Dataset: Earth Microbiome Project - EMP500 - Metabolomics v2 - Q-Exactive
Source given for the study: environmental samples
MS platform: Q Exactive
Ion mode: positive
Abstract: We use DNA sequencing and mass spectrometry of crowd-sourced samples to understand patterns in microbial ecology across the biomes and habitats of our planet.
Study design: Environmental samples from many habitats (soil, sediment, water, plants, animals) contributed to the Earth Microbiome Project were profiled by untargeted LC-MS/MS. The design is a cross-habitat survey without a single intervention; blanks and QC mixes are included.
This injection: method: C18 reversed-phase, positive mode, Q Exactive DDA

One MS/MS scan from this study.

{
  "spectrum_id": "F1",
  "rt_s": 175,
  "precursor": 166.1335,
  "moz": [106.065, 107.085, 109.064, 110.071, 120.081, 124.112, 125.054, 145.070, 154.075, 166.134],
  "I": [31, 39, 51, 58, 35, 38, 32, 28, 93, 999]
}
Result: Ion formula probably C9H16N3+. Possibly formed in the source.
